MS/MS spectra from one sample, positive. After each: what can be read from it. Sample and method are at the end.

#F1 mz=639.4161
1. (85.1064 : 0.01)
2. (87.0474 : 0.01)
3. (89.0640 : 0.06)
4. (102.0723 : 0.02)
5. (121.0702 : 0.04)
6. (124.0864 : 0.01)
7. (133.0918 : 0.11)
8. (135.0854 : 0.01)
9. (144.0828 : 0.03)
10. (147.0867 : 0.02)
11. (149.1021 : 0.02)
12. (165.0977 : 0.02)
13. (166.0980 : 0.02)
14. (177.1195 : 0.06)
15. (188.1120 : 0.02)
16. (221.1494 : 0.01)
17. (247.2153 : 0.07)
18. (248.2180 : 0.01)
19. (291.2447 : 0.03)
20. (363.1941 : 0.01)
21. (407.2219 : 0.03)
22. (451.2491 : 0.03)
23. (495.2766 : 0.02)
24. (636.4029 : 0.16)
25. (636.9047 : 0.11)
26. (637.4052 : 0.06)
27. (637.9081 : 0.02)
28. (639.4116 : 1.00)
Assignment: Best ion formula, uncertain: C33H60NaO10+. A better scan would help confirm this. Observed at 420 s.

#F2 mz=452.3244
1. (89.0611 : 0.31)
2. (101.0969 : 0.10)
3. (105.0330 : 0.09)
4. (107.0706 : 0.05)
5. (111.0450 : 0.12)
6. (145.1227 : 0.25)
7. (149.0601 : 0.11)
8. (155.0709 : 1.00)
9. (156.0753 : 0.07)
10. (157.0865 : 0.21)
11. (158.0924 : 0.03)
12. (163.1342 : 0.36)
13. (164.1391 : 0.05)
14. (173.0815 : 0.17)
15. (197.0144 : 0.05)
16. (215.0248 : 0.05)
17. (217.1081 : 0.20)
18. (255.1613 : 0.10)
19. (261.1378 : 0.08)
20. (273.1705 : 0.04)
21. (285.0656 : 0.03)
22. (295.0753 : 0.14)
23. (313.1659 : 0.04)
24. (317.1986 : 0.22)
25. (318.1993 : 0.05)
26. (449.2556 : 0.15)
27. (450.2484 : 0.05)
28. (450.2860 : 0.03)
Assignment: Tentatively Bis[2-(2-butoxyethoxy)ethyl] hexandioate, CCCCOCCOCCOC(=O)CCCCC(=O)OCCOCCOCCCC (C22H42O8, [M+NH4]+). Observed at 400 s.
Structure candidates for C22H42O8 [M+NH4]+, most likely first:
  Bis[2-(2-butoxyethoxy)ethyl] hexandioate, CCCCOCCOCCOC(=O)CCCCC(=O)OCCOCCOCCCC: 66%
  bis[2-[2-(2-methylpropoxy)ethoxy]ethyl] hexanedioate, CC(C)COCCOCCOC(=O)CCCCC(=O)OCCOCCOCC(C)C: 5%
  something else: 29%
Annotated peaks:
  217.1081 C10H17O5+
  173.0815 C8H13O4+
  163.1342 C8H19O3+
  157.0865 C8H13O3+
  155.0709 C8H11O3+
  149.0601 C9H9O2+
  145.1227 C8H17O2+
  111.0450 C6H7O2+
  107.0706 C4H11O3+
  105.0330 C7H5O+
  101.0969 C6H13O+
  89.0611 C4H9O2+

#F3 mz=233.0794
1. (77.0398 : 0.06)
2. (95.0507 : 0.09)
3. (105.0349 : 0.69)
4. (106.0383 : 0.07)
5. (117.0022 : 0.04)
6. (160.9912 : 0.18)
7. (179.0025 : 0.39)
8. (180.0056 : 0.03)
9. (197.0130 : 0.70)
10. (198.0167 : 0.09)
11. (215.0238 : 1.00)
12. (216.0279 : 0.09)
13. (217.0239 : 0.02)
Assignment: Composition C11H14NaO4+; not identified further. Another ion of the same compound would help confirm this. Much of the strong signal is not assigned to this ion. Observed at 403 s.

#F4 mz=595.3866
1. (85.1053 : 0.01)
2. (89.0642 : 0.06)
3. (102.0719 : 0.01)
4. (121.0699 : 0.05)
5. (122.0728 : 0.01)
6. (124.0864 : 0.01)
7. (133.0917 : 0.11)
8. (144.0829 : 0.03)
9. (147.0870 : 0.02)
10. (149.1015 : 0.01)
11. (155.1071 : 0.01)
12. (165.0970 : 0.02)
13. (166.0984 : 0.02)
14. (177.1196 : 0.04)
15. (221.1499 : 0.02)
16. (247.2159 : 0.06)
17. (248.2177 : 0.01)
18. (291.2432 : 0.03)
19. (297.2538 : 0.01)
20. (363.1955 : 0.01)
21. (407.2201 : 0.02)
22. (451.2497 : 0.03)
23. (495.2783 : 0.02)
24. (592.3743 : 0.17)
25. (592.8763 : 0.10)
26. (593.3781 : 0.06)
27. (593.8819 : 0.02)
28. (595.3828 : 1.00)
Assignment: Best ion formula, uncertain: C31H56NaO9+. A better scan would help confirm this. Observed at 421 s.

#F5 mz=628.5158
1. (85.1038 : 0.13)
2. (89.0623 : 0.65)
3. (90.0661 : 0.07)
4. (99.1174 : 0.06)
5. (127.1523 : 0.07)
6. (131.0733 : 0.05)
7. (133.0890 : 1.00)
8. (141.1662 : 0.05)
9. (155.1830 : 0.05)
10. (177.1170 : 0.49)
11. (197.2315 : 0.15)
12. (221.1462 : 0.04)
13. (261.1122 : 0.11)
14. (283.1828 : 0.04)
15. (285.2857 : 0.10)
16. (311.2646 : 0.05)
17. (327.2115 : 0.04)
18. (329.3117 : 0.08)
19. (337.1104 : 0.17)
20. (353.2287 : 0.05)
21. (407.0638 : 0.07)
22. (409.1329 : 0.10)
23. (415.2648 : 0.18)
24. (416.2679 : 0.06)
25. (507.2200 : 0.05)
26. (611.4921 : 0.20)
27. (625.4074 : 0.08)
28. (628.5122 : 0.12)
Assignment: Losses from the precursor: NH3 to 611.4921. Low-mass fragments fit 99.1174 C7H15+. Observed at 469 s.

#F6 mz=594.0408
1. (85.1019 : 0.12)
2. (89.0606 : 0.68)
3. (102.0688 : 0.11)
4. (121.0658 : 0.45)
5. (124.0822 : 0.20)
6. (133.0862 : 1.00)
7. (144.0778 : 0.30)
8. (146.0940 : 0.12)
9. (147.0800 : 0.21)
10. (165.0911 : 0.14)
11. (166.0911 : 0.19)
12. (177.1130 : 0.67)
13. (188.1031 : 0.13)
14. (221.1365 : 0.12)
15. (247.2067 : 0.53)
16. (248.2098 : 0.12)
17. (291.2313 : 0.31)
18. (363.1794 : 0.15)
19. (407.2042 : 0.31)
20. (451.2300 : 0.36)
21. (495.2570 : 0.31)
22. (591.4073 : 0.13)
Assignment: Low-mass fragments fit 89.0606 C4H9O2+, 85.1019 C6H13+. Observed at 413 s.

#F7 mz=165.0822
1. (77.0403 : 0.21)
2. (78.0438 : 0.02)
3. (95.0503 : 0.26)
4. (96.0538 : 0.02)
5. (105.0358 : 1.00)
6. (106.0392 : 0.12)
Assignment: Best ion formula, uncertain: C10H11O2+. What was isolated is the M+2 isotope of that ion. Observed at 408 s.

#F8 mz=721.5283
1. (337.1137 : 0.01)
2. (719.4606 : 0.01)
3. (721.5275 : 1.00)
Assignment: Best ion formula, uncertain: C40H74NaO9+. Another ion of the same compound would help confirm this. Observed at 467 s.

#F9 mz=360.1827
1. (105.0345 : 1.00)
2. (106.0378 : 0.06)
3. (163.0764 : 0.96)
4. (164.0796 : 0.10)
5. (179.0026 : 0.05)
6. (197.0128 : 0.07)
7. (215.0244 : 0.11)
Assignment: Tentatively Di(propylene glycol) dibenzoate, CC(COCC(C)OC(=O)c1ccccc1)OC(=O)c1ccccc1 (C20H22O5, [M+NH4]+). Class: Benzene and substituted derivatives. Observed at 406 s.
Structure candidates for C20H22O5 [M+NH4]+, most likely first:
  Di(propylene glycol) dibenzoate, CC(COCC(C)OC(=O)c1ccccc1)OC(=O)c1ccccc1: 62%
  2-(2-benzoyloxypropoxy)propyl benzoate, CC(COC(=O)c1ccccc1)OCC(C)OC(=O)c1ccccc1: 14%
  2-(1-benzoyloxypropan-2-yloxy)propyl benzoate, CC(COC(=O)c1ccccc1)OC(C)COC(=O)c1ccccc1: 6%
  3-(3-benzoyloxypropoxy)propyl benzoate, O=C(OCCCOCCCOC(=O)c1ccccc1)c1ccccc1: 4%
  something else: 14%
Annotated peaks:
  163.0764 C10H11O2+ (loss of C10H15NO3)
  105.0345 C7H5O+

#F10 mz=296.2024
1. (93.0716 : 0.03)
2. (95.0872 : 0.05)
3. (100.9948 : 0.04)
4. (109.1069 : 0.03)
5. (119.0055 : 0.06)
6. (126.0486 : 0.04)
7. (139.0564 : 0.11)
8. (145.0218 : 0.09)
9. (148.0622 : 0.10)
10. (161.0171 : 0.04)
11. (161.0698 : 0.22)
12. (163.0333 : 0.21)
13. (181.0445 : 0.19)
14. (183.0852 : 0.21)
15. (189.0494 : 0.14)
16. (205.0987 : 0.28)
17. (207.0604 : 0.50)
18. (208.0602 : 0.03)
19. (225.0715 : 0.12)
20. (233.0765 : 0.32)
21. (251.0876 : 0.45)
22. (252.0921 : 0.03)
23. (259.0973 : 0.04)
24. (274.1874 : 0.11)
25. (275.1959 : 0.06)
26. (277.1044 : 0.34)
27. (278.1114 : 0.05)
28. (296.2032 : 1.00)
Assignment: Low-mass fragments fit 95.0872 C7H11+, 93.0716 C7H9+. Observed at 449 s.

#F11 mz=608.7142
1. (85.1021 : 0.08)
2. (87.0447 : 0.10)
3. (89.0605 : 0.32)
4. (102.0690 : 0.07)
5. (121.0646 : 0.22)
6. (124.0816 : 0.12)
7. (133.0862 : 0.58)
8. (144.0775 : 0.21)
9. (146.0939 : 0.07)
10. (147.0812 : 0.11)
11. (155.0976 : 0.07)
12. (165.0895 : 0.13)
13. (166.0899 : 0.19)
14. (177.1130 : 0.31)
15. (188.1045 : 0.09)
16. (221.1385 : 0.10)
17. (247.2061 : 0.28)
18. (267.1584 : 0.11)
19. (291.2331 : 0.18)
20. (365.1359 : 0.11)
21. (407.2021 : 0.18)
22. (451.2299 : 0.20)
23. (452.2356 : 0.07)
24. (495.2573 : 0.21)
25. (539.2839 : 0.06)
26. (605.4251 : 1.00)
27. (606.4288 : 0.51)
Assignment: Low-mass fragments fit 89.0605 C4H9O2+, 87.0447 C4H7O2+, 85.1021 C6H13+. Observed at 413 s.

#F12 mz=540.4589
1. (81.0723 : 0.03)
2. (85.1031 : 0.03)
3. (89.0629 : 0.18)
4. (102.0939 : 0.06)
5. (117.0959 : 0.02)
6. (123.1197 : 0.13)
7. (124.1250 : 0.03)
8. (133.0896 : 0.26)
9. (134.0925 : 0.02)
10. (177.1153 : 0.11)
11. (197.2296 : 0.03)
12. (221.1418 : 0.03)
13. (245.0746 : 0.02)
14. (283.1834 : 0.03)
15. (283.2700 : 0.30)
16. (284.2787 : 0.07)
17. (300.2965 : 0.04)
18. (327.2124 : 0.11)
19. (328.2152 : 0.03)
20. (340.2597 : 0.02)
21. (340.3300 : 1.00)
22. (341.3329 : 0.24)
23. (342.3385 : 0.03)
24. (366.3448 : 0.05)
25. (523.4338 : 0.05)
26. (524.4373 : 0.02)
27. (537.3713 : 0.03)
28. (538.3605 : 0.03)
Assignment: Best ion formula, uncertain: C32H62NO5+. A better scan would help confirm this. Observed at 465 s.
Annotated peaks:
  523.4338 C32H59O5+ (loss of NH3)

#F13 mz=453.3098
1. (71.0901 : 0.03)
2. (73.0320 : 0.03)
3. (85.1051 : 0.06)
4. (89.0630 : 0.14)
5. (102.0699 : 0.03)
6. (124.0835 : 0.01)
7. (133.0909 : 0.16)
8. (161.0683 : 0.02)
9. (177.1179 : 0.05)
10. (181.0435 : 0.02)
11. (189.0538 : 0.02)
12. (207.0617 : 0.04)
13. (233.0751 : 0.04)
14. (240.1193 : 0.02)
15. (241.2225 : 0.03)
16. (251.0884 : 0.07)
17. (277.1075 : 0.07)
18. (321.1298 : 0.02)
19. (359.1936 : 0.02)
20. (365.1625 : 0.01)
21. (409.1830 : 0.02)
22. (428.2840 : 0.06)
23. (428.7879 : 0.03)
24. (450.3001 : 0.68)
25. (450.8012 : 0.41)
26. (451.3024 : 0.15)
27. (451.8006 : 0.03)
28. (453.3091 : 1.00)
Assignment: Best ion formula, uncertain: C22H45O9+. The call may need more than this one scan. Much of the strong signal is not assigned to this ion. Observed at 432 s.

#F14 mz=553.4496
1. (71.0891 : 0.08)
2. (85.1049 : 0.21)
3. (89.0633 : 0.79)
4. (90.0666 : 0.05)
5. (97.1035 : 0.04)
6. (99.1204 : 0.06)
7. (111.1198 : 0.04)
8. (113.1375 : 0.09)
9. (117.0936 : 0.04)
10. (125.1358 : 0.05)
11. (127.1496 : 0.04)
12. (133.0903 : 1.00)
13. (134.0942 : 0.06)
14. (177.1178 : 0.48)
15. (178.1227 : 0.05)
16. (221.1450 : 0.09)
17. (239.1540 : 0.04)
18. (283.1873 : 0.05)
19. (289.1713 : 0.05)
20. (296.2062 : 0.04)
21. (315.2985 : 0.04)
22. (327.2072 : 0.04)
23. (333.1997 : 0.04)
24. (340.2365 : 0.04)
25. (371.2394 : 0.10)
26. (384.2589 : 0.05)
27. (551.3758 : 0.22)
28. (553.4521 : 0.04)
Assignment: Best ion formula, uncertain: C28H61N2O8+. Another ion of the same compound would help confirm this. Much of the strong signal is not assigned to this ion. Observed at 437 s.

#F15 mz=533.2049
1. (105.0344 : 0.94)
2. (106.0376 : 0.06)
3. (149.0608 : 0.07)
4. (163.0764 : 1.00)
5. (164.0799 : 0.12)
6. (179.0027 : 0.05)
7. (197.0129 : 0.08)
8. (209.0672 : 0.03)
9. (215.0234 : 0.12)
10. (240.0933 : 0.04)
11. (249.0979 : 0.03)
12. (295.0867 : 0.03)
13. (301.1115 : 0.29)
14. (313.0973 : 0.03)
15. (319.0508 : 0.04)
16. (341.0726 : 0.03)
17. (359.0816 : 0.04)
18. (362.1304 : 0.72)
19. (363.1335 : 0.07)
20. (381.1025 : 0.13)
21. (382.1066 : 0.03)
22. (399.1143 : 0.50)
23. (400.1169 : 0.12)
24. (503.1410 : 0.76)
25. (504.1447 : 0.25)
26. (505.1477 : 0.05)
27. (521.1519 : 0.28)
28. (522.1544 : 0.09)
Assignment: Best ion formula, uncertain: C26H26FN8O4+. The call may need more than this one scan. Observed at 406 s.
Structure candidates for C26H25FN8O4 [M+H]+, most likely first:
  C#CCN(Cc1cc2c(=O)[nH]c(C)nc2cc1C)c1ccc(C(=O)NC(CCc2nn[nH]n2)C(=O)O)c(F)c1: 36%
  something else: 64%

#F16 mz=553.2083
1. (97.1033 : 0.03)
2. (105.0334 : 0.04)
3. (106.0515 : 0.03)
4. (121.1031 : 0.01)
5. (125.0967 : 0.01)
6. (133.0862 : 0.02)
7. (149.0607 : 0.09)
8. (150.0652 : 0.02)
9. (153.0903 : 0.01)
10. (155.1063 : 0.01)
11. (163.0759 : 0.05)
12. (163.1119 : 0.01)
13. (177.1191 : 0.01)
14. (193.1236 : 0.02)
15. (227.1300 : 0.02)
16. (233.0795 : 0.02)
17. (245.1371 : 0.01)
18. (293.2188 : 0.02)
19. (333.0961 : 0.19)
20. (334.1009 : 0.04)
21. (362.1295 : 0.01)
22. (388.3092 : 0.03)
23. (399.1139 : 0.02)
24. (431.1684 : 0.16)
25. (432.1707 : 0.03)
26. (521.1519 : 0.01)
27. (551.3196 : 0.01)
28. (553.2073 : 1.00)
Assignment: Ion C28H34NaO10+, likely [M+Na]+ of C28H34O10; structure open. Observed at 408 s.
Structure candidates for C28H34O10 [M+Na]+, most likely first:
  bis[2-(2-benzoyloxyethoxy)ethyl] hexanedioate, O=C(CCCCC(=O)OCCOCCOC(=O)c1ccccc1)OCCOCCOC(=O)c1ccccc1: 7%
  O=C(CCC(=O)OCCOCCOC(=O)c1ccccc1)OCCCOCCCOC(=O)c1ccccc1 (in silico): 4%
  something else: 89%
Annotated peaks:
  553.2073 C28H34NaO10+ precursor
  227.1300 C12H19O4+
  193.1236 C12H17O2+
  163.1119 C11H15O+
  163.0759 C10H11O2+
  149.0607 C9H9O2+
  133.0862 C6H13O3+
  125.0967 C8H13O+
  121.1031 C9H13+
  105.0334 C7H5O+

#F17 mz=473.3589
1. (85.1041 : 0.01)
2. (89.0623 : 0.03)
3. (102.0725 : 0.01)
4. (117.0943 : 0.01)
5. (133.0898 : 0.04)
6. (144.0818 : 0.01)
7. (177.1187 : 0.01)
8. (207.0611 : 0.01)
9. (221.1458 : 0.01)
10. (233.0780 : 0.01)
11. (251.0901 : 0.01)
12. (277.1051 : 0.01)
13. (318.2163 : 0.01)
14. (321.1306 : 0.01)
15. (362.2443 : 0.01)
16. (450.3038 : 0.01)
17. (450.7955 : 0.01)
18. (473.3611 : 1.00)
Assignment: Best ion formula, uncertain: C30H49O4+. A better scan would help confirm this. Observed at 442 s.

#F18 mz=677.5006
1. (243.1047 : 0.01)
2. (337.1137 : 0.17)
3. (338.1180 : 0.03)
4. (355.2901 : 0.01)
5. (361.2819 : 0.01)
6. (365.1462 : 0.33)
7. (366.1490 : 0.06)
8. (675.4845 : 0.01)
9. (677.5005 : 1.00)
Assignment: Best ion formula, uncertain: C40H69O8+. Another ion of the same compound would help confirm this. Observed at 462 s.

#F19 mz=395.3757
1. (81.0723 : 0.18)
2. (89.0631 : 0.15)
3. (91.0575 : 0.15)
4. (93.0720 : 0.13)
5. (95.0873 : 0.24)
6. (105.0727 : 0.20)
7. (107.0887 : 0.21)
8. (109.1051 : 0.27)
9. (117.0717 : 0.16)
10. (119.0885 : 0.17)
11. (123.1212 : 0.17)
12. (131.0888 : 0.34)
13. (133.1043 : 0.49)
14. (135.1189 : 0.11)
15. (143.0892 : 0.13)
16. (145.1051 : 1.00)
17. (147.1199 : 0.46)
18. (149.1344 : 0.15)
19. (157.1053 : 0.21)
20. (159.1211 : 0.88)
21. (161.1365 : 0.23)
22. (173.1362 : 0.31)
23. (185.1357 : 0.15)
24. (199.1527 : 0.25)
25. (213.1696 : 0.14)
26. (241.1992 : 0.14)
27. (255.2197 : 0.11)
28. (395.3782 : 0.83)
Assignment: Low-mass fragments fit 149.1344 C11H17+, 95.0873 C7H11+. Observed at 467 s.

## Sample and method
Organism: Homo sapiens
Instrument: maXis
Preparation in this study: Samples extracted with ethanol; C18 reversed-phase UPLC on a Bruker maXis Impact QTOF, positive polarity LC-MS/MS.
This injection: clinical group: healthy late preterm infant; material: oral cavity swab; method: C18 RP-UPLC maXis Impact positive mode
